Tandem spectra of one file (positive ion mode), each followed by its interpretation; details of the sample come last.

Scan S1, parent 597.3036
strong (>30%): 337.2742 [C21H37O3+]
medium (5-30%): 98.9840 [H4O4P+] 155.0101 [C3H8O5P+] 338.2781
weak (<5%): 95.0845 109.1015 123.1173 147.1166 149.1315 173.0208 245.2289 261.0362 263.2381 335.0751 339.2793
Best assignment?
A weak lead: LPI 18:2, C27H49O12P, [M+H]+. Observed at 6.6 min.

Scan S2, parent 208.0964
strong (>30%): 120.0806 [C8H10N+ phenylalanine immonium] 161.1075
medium (5-30%): 93.0713 98.0602 [C5H8NO+] 103.0543 [C8H7+] 121.0804 134.0818 135.0927 149.1064 150.1155 154.0728 162.1116
weak (<5%): 70.0645 [C4H8N+] 122.0847 136.0928 138.1298 146.0825 174.9834 176.9815
What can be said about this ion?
Likely N-acetylphenylalanine, CC(=O)NC(Cc1ccccc1)C(=O)O (C11H13NO3, [M+H]+). Observed at 3.4 min.
Possible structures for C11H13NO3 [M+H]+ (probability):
  N-acetylphenylalanine, CC(=O)NC(Cc1ccccc1)C(=O)O 0.76
  something else 0.24

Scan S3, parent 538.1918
strong (>30%): 97.0282 [C5H5O2+] 220.0602 [C11H10NO4+]
medium (5-30%): 98.0335 106.0292 [C6H4NO+] 124.0392 [C6H6NO2+] 221.0629 238.0713 [C11H12NO5+] 254.0664 [C11H12NO6+] 400.1247 [C17H22NO10+]
weak (<5%): 121.0658 196.0589 255.0714 256.0784 280.0791 401.1287
Which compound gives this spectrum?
[M+H]+ of C25H31NO12; a weak lead is O=C(OCC1(O)COC(OC2C(Oc3ccc(CCO)cc3)OC(CO)C(O)C2O)C1O)c1cccnc1 or something close to it. Class: Organooxygen compounds. Observed at 3.6 min.
Possible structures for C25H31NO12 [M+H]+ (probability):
  O=C(OCC1(O)COC(OC2C(Oc3ccc(CCO)cc3)OC(CO)C(O)C2O)C1O)c1cccnc1 0.56
  O=C(OCC1(O)COC(OC2C(Oc3ccc(CCO)cc3)OC(CO)C(O)C2O)C1O)c1ccccn1 0.08
  something else 0.36

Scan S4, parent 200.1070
strong (>30%): 109.0522 [C6H7NO+•]
medium (5-30%): 80.0509 106.0663 107.0705 108.0425 167.0725 174.9744 176.9801 185.0851 200.1068 [C13H14NO+ precursor]
weak (<5%): 110.0567 154.0703
What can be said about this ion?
Likely formula C13H13NO ([M+H]+, ion C13H14NO+). Class: Benzene and substituted derivatives. A better scan would help confirm this. Observed at 5.6 min.

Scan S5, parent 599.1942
strong (>30%): 599.1937 [C25H36NaO15+ precursor]
medium (5-30%): 537.1953 [C24H34NaO12+ loss of CH2O3] 538.1965
weak (<5%): 103.0386 [C4H7O3+] 115.0418 121.0685 127.0380 [C6H7O3+] 187.0185 339.0735 357.0831 399.1252 [C16H24NaO10+] 437.1458 455.1492 456.1589 461.1223 467.1377 467.1639 468.1494 471.1199 489.1163 497.1682 513.1358 514.1255 539.1802 540.1792 581.1868
Annotation?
Likely formula C25H36O15 ([M+Na]+, ion C25H36NaO15+). Observed at 3.5 min.
Possible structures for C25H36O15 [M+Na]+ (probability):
  CC(O)(CC(=O)O)CC(=O)OCC1OC(OCCc2ccc(O)cc2)C(OC2OCC(O)(CO)C2O)C(O)C1O 0.21
  something else 0.79

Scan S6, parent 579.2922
strong (>30%): 155.0101 [C3H8O5P+]
medium (5-30%): 81.0710 95.0891 98.9827 109.1027 121.1010 [C9H13+] 123.1136 135.1170 [C10H15+] 156.0167 243.0263 [C6H12O8P+] 245.2292 263.2386 264.2454 317.0633 [C9H18O10P+] 337.2748 338.2761
Annotation?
Ion formula probably C27H48O11P+. Observed at 6.6 min.

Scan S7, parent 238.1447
strong (>30%): 178.1227 [C11H16NO+ loss of C2H4O2]
medium (5-30%): 109.0629 136.1111 [C9H14N+] 137.0959 [C9H13O+] 148.0754 [C9H10NO+ loss of C4H10O2] 150.1278 [C10H16N+ loss of C3H4O3] 179.1225 238.1469
Annotation?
Likely formula C13H19NO3 ([M+H]+, ion C13H20NO3+). Observed at 5.4 min.

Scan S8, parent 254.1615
strong (>30%): 195.1125 [C10H15N2O2+ loss of CH5N3]
medium (5-30%): 98.0598 [C5H8NO+] 99.0918 [C5H11N2+] 124.1113 [C8H14N+] 125.0704 [C6H9N2O+] 127.0870 [C6H11N2O+] 152.1084 167.1183 [C9H15N2O+ loss of C2H5N3O] 169.1341 [C9H17N2O+ loss of C2H3N3O] 196.1165 197.1279 [C10H17N2O2+ loss of CH3N3] 254.1631 [C11H20N5O2+ precursor]
weak (<5%): 70.0659 [C4H8N+] 122.0951 154.0724 [C5H8N5O+] 170.1378 194.1275 239.1500
Identity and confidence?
[M+H]+ of C11H19N5O2; a weak lead is Verpacamide A, NC(N)=NCCCC1NC(=O)C2CCCN2C1=O or something close to it. Observed at 0.5 min.
Possible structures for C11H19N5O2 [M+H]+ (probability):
  Verpacamide A, NC(N)=NCCCC1NC(=O)C2CCCN2C1=O 0.63
  something else 0.37

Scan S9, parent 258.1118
strong (>30%): 172.0755 [C11H10NO+ loss of C4H6O2]
medium (5-30%): 173.0781 198.0914 [C13H12NO+ loss of C2H4O2] 226.0871
weak (<5%): 131.0014 149.0107 170.0914 187.1236 199.0913
Identity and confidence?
Ion formula probably C15H16NO3+. Observed at 5.2 min.

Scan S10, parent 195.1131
strong (>30%): 123.0906 [C7H11N2+ loss of C3H4O2] 149.1070 [C9H13N2+ loss of CH2O2]
medium (5-30%): 107.0568 121.0752 [C7H9N2+ loss of C3H6O2] 122.0584 122.0830 [C7H10N2+•] 135.0419 135.0887 136.0983 138.0661 150.1109 177.1020 [C10H13N2O+ loss of H2O] 195.1131 [C10H15N2O2+ precursor]
weak (<5%): 80.0484 94.0663 108.0653 123.0646 133.0777 134.0858 139.0879
What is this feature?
Ion formula probably C10H15N2O2+. This spectrum alone may not be enough to confirm it. Observed at 3.2 min.

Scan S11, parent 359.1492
strong (>30%): 177.0535 [C10H9O3+] 193.0854 [C11H13O3+] 208.1095 [C12H16O3+•]
medium (5-30%): 133.0636 [C9H9O+] 135.0439 [C8H7O2+] 148.0536 150.0674 151.0747 [C9H11O2+] 161.0580 162.0672 165.0922 167.0718 176.0841 177.0831 178.0620 179.0693 [C10H11O3+] 181.0834 192.0773 [C11H12O3+•] 194.0876 209.1127
weak (<5%): 147.0797 [C10H11O+] 163.0768 191.0656 207.1000 242.0948 244.0680
What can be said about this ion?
Likely formula C20H22O6 ([M+H]+, ion C20H23O6+). Observed at 6.2 min.
Possible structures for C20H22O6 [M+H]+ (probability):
  COc1cc(C2Oc3cc(C(C)=O)ccc3OC2C)cc(OC)c1OC (in silico) 0.15
  something else 0.85

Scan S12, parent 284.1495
strong (>30%): 105.0696 [C8H9+] 259.0615 261.0559 266.1384 [C14H20NO4+ loss of H2O]
medium (5-30%): 103.0559 106.0737 134.0954 [C9H12N+] 135.0990 237.0278 241.0519 243.0486 248.1268 [C14H18NO3+ loss of 2 H2O] 255.0350 267.1458 273.0494
weak (<5%): 79.0563 146.0956 [C10H12N+] 249.1370 262.0599 269.0435
What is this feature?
Ion formula probably C14H22NO5+. This spectrum alone may not be enough to confirm it. Observed at 0.8 min.
Possible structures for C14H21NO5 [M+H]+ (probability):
  3,4,5,6-tetrahydroxy-2-(2-phenylethylamino)hexanal, O=CC(NCCc1ccccc1)C(O)C(O)C(O)CO 0.08
  OCC1OC(O)(CNCCc2ccccc2)C(O)C1O (in silico) 0.03
  OC1COC(O)(CNCCc2ccccc2)C(O)C1O (in silico) 0.03
  something else 0.86

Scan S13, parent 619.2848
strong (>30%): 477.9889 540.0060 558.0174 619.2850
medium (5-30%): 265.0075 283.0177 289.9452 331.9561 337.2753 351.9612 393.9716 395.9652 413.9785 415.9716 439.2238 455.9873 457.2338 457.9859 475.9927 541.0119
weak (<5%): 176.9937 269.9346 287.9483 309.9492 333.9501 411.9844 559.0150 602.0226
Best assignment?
Ion formula C27H49NaO12P+; adduct and structure open. A better scan would help confirm this. Much of the strong signal is not assigned to this ion. Observed at 6.6 min.

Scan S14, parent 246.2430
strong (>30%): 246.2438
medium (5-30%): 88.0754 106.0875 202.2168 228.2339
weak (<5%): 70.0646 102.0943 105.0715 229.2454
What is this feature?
Ion formula C14H32NO2+; adduct and structure open. A better scan would help confirm this. Observed at 5.1 min.

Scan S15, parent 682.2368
strong (>30%): 97.0283 [C5H5O2+] 220.0601 [C11H10NO4+] 238.0710 [C11H12NO5+] 544.1676
medium (5-30%): 98.0305 106.0273 124.0381 [C6H6NO2+] 127.0381 [C6H7O3+] 221.0639 239.0708 [C15H11O3+] 254.0657 [C11H12NO6+] 256.0814 [C11H14NO6+] 382.1158 400.1205 401.1250 482.1690 [C15H32NO16+] 526.1546 [C23H28NO13+] 545.1679 [C30H27NO9+•] 546.1688 622.0331 682.2364 [C31H40NO16+ precursor]
weak (<5%): 145.0497 [C6H9O4+] 280.0811 [C13H14NO6+] 364.1017 [C17H18NO8+] 376.1347 383.1173 442.1402 508.1454
Which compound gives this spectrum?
Likely formula C31H39NO16 ([M+H]+, ion C31H40NO16+). Observed at 4.0 min.

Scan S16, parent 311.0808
strong (>30%): 108.0443 [C6H6NO+] 156.0114 [C6H6NO2S+] 156.0766 [C6H10N3O2+]
medium (5-30%): 92.0497 [C6H6N+] 127.0494 [C5H7N2O2+] 154.0606 [C6H8N3O2+] 155.0679 157.0800 173.0582 218.0248 245.1047 311.0809 [C12H15N4O4S+ precursor]
weak (<5%): 110.0585 141.0521 157.0117 157.0488 230.0791 246.1015
Best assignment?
Likely Sulfadimethoxine, COc1cc(NS(=O)(=O)c2ccc(N)cc2)nc(OC)n1 (C12H14N4O4S, [M+H]+). Class: Benzene and substituted derivatives. Observed at 4.4 min.
Possible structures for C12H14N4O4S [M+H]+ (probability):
  Sulfadimethoxine, COc1cc(NS(=O)(=O)c2ccc(N)cc2)nc(OC)n1 0.79
  sulphamoprine, COc1cc(OC)nc(NS(=O)(=O)c2ccc(N)cc2)n1 0.09
  Sulfadoxine, COc1ncnc(NS(=O)(=O)c2ccc(N)cc2)c1OC 0.05
  something else 0.07

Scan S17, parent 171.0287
strong (>30%): 81.0334 [C5H5O+ loss of C2H2O4] 107.0123 109.0286 [C6H5O2+ loss of CH2O3] 153.0191
medium (5-30%): 79.0175 [C5H3O+ loss of C2H4O4] 82.0390 97.0277 [C5H5O2+ loss of C2H2O3] 108.0183 125.0234 [C6H5O3+ loss of CH2O2] 126.0276 135.0067 143.0333 [C6H7O4+ loss of CO]
weak (<5%): 110.0309 127.0408
Identity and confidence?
Tentatively Gallic acid, O=C(O)c1cc(O)c(O)c(O)c1 (C7H6O5, [M+H]+). Observed at 4.0 min.
Possible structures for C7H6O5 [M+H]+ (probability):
  Gallic acid, O=C(O)c1cc(O)c(O)c(O)c1 0.63
  7-oxabicyclo[4.2.0]octa-1(6),2,4-triene-4,5,8,8-tetrol, Oc1ccc2c(c1O)OC2(O)O 0.06
  something else 0.31

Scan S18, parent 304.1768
strong (>30%): 217.1334 [C13H17N2O+ loss of C2H5N3O] 245.1288 [C14H17N2O2+ loss of CH5N3]
medium (5-30%): 91.0544 [C7H7+] 98.0585 120.0803 [C8H10N+] 172.1105 175.0851 [C8H9N5+•] 200.1064 [C13H14NO+] 218.1390 246.1304 304.1787 [C15H22N5O2+ precursor]
weak (<5%): 130.0651 [C9H8N+] 147.0881 158.0654 203.0805 216.1540 244.1423 245.0895 287.1540
What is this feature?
[M+H]+ of C15H21N5O2; probably N=C(N)NCCCC1NC(=O)C(Cc2ccccc2)NC1=O or a near isomer. Observed at 0.9 min.
Possible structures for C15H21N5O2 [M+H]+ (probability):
  N=C(N)NCCCC1NC(=O)C(Cc2ccccc2)NC1=O 0.79
  something else 0.21

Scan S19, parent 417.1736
strong (>30%): 417.1737 [C17H30NaO10+ precursor]
medium (5-30%): 355.1724 [C16H28NaO7+ loss of CH2O3] 357.1516 [C15H26NaO8+ loss of C2H4O2]
Best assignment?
[M+Na]+ of C17H30O10; a weak lead is CCCC(C)OC1OC(COC(=O)CC(C)(O)CC(=O)O)C(O)C(O)C1O or something close to it. A better scan would help confirm this. Observed at 3.9 min.
Possible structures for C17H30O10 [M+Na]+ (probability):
  CCCC(C)OC1OC(COC(=O)CC(C)(O)CC(=O)O)C(O)C(O)C1O 0.56
  something else 0.44

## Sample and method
Source given for the study: food metagenome
Instrument: maXis
Preparation in this study: Ethanol extraction of food; C18 reversed-phase UHPLC, Bruker maXis Impact QTOF, positive polarity LC-MS/MS.
Study design: Untargeted LC-MS/MS metabolomics of commercial candy and confectionery products from the Global FoodOmics project. Each food item is extracted with ethanol and compared across product types; blanks and a standard mix are included.
Method: C18 RP-UHPLC, positive mode, maXis Impact
Material: MMs_Peanut_Chocolate_Candies
Extract: ethanol
Dataset: GFOP - Food - Plate23 candy complex
MassIVE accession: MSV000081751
